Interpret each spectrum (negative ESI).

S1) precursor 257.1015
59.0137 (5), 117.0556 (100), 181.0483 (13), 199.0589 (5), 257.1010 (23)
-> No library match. Formula: undetermined. Fragments with one fitting formula: 117.0556 C5H9O3-, 59.0137 C2H3O2-. Collision energy 20.

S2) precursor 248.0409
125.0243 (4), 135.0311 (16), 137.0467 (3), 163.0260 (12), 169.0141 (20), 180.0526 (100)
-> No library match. Candidate ion formulas, none certain: C8H10NO8- (88% of fragment height). If right, neutral C8H11NO8, [M-H]-. If C8H10NO8-: fragments: 169.0141 C7H5O5-, 163.0260 C5H7O6-, 135.0311 C4H7O5-, 125.0243 C6H5O3-. Collision energy 30.

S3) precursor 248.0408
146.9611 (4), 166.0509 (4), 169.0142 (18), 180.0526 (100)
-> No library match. Candidate ion formulas, none certain: C8H10NO8- (88% of fragment height). If right, neutral C8H11NO8, [M-H]-. Collision energy 20.

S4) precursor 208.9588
80.9651 (8, HO3S- (loss of C5H4O2S)), 101.0066 (20, C4H5OS- (loss of CO4S)), 117.0015 (3), 129.0015 (100, C5H5O2S- (loss of SO3)), 180.9637 (7, C4H5O4S2- (loss of CO)), 208.9585 (17, C5H5O5S2- precursor)
-> C5H5O5S2-; most likely C5H6O5S2 as [M-H]-. No structure assigned. Estimated probability 0.85. Collision energy 25.

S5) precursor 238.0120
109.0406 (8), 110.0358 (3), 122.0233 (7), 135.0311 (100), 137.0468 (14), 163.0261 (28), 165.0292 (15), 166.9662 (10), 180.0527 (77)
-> Tentative composition C7H9O7S-. What was isolated is the M+1 isotope of that ion. Estimated probability 0.72. Collision energy 40.

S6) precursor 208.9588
73.0116 (3), 80.9651 (9, HO3S- (loss of C5H4O2S)), 101.0066 (41, C4H5OS- (loss of CO4S)), 117.0015 (3), 129.0015 (100, C5H5O2S- (loss of SO3)), 150.9067 (4), 180.9637 (4, C4H5O4S2- (loss of CO)), 208.9585 (5, C5H5O5S2- precursor)
-> C5H5O5S2-; most likely C5H6O5S2 as [M-H]-. No structure assigned. Estimated probability 0.85. Collision energy 30.

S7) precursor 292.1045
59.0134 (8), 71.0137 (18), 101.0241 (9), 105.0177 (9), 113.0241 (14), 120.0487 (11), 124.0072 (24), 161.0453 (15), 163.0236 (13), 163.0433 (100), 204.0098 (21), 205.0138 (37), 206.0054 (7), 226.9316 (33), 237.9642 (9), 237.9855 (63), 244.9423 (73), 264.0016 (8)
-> Tentative composition C11H18NO8-. Much of the strong signal is not assigned to this ion. Collision energy 30.

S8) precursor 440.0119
96.9591 (15, HO4S-), 110.0237 (44, C5H4NO2-), 111.0077 (10, C5H3O3-), 128.0343 (37, C5H6NO3-), 194.0426 (3), 196.0607 (9, C9H10NO4-), 216.0506 (8), 238.0326 (11, C8H9NNaO6-), 240.0507 (100), 241.0542 (9), 284.0406 (10), 302.0512 (13, C9H13NNaO9- (loss of C2H2O5S)), 342.0437 (7, C11H13NNaO10- (loss of H2O4S))
-> C11H15NNaO14S-; most likely C11H17NO14S as [M+Na-2H]-. No structure assigned. Another ion of the same compound would help confirm this. Estimated probability 0.73. Collision energy 30.

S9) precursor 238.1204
66.0348 (34, C4H4N- (loss of C7H12N2O3)), 109.0406 (100, C5H5N2O- (loss of C6H11NO2)), 128.0716 (3), 138.0308 (6, C5H4N3O2- (loss of C6H12O)), 166.9662 (11), 181.0367 (8)
-> Tentative composition C11H16N3O3-. Estimated probability 0.69. Collision energy 40.
Ranked candidates for C11H17N3O3 [M-H]-: NC(CCCCNC(=O)c1ccc[nH]1)C(=O)O (in silico) (0.10); something else (0.90)

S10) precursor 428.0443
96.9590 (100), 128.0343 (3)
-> Likely inorganic or metal-containing ion. Estimated probability 0.80. Collision energy 50.

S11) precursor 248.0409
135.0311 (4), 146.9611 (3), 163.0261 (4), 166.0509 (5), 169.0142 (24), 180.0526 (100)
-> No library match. Candidate ion formulas, none certain: C8H10NO8- (89% of fragment height). If right, neutral C8H11NO8, [M-H]-. If C8H10NO8-: peaks explained: 169.0142 C7H5O5-, 163.0261 C5H7O6-. Collision energy 25.

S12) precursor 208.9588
59.0137 (3, C2H3O2- (loss of C3H2O3S2)), 80.9651 (5, HO3S- (loss of C5H4O2S)), 89.0243 (2), 101.0066 (4, C4H5OS- (loss of CO4S)), 117.0014 (2), 129.0015 (53, C5H5O2S- (loss of SO3)), 165.0669 (2), 180.9636 (11, C4H5O4S2- (loss of CO)), 208.9585 (100, C5H5O5S2- precursor)
-> C5H5O5S2-; most likely C5H6O5S2 as [M-H]-. No structure assigned. Estimated probability 0.85. Collision energy 15.

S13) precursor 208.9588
55.0188 (6, C3H3O- (loss of C2H2O4S2)), 59.0137 (4), 73.0116 (6, C3H5S- (loss of C2O5S)), 79.9573 (3), 80.9651 (13, HO3S- (loss of C5H4O2S)), 85.0294 (4), 101.0066 (100, C4H5OS- (loss of CO4S)), 129.0015 (71, C5H5O2S- (loss of SO3)), 150.9068 (4)
-> C5H5O5S2-; most likely C5H6O5S2 as [M-H]-. No structure assigned. Estimated probability 0.83. Collision energy 40.

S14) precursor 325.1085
106.9807 (1, C2H3O3S-), 124.0073 (9, C2H6NO3S- taurine), 128.0351 (1, C5H6NO3- (loss of C6H15NO4S)), 178.0180 (1, C5H8NO4S- (loss of C6H13NO3)), 195.0445 (5, C5H11N2O4S- (loss of C6H10O3)), 197.0680 (1, C6H13O7- (loss of C5H8N2S)), 223.0395 (10, C6H11N2O5S- (loss of C5H10O2)), 251.0347 (1, C7H11N2O6S- (loss of C4H10O)), 267.0737 (1), 307.0970 (1, C11H19N2O6S- (loss of H2O)), 325.1078 (100, C11H21N2O7S- precursor)
-> [M-H]- of C11H22N2O7S, probably CC(C)(CO)C(O)C(=O)NCCC(=O)NCCS(=O)(=O)O. Class: Carboxylic acids and derivatives. Estimated probability 0.73. Collision energy 30.
Ranked candidates for C11H22N2O7S [M-H]-: CC(C)(CO)C(O)C(=O)NCCC(=O)NCCS(=O)(=O)O (0.73); something else (0.27)

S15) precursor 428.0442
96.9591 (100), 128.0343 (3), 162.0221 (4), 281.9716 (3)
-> Likely inorganic or metal-containing ion. Estimated probability 0.80. Collision energy 25.

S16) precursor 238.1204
66.0348 (4, C4H4N- (loss of C7H12N2O3)), 109.0406 (100, C5H5N2O- (loss of C6H11NO2)), 128.0716 (10, C6H10NO2- (loss of C5H6N2O)), 166.9662 (5), 181.0367 (28), 194.9611 (10), 238.1198 (77, C11H16N3O3- precursor)
-> Tentative composition C11H16N3O3-. Estimated probability 0.69. Collision energy 25.
Ranked candidates for C11H17N3O3 [M-H]-: NC(CCCCNC(=O)c1ccc[nH]1)C(=O)O (in silico) (0.10); something else (0.90)

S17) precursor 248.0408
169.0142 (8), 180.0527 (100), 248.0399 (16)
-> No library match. Candidate ion formulas, none certain: C8H10NO8- (75% of fragment height). If right, neutral C8H11NO8, [M-H]-. Collision energy 10.

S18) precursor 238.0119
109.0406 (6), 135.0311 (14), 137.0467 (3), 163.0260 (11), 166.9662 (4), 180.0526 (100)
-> Tentative composition C7H9O7S-. What was isolated is the M+1 isotope of that ion. Collision energy 30.

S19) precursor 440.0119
96.9591 (11, HO4S-), 110.0237 (4), 128.0343 (8, C5H6NO3-), 238.0326 (3), 240.0507 (96), 241.0542 (8), 284.0405 (7), 292.9580 (6, C6H6NaO10S- (loss of C5H9NO4)), 302.0512 (100, C9H13NNaO9- (loss of C2H2O5S)), 303.0546 (10), 320.0618 (21, C9H15NNaO10- (loss of C2O4S)), 342.0438 (32, C11H13NNaO10- (loss of H2O4S)), 343.0471 (3), 422.0007 (10, C11H13NNaO13S- (loss of H2O)), 440.0118 (13, C11H15NNaO14S- precursor)
-> C11H15NNaO14S-; most likely C11H17NO14S as [M+Na-2H]-. No structure assigned. Another ion of the same compound would help confirm this. Estimated probability 0.71. Collision energy 20.

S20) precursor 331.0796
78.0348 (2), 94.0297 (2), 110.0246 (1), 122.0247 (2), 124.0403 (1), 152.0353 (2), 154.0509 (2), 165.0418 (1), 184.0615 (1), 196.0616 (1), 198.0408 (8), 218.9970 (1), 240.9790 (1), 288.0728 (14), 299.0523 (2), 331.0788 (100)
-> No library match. Candidate ion formulas, none certain: C12H15N2O9- (87% of fragment height); C13H19N2O4S2- (91% of fragment height). If right, neutral C12H16N2O9, [M-H]-. If C12H15N2O9-: main product ions: 299.0523 C11H11N2O8-, 288.0728 C11H14NO8-, 198.0408 C8H8NO5-, 154.0509 C7H8NO3-, 152.0353 C7H6NO3-, 124.0403 C6H6NO2-, 122.0247 C6H4NO2-, 110.0246 C5H4NO2-, 94.0297 C5H4NO-, 78.0348 C5H4N-. Neutral losses: CH4O to 299.0523, HNCO to 288.0728. Collision energy 10.

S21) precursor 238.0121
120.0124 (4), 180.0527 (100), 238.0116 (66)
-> Tentative composition C7H9O7S-. What was isolated is the M+1 isotope of that ion. Collision energy 10.

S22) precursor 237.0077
96.9597 (21, HO4S- (loss of C7H8O3)), 115.0033 (35, C4H3O4- (loss of C3H6O3S)), 116.9281 (2), 120.9961 (39, C3H5O3S- (loss of C4H4O4)), 148.9910 (2), 152.9172 (3), 166.0483 (8), 180.0523 (2), 193.8981 (4), 194.0432 (62), 220.0226 (5), 237.0068 (100, C7H9O7S- precursor)
-> The ion is C7H9O7S-. Estimated probability 0.99. Collision energy 10.

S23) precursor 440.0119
86.0237 (5, C3H4NO2-), 96.9590 (13, HO4S-), 110.0237 (100, C5H4NO2-), 111.0077 (10, C5H3O3-), 111.0270 (4), 128.0343 (16, C5H6NO3-), 166.0476 (5, C6H9NNaO3-), 172.0606 (5, C7H10NO4-), 194.0425 (5, C7H9NNaO4-)
-> C11H15NNaO14S-; most likely C11H17NO14S as [M+Na-2H]-. No structure assigned. Another ion of the same compound would help confirm this. Estimated probability 0.71. Collision energy 50.

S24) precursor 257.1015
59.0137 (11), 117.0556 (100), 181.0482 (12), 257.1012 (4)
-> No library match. Formula: undetermined. Fragments with one fitting formula: 117.0556 C5H9O3-, 59.0137 C2H3O2-. Collision energy 25.

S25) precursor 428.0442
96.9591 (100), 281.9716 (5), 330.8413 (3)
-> Likely inorganic or metal-containing ion. Estimated probability 0.80. Collision energy 20.

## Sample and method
Study organism: Homo sapiens
Study: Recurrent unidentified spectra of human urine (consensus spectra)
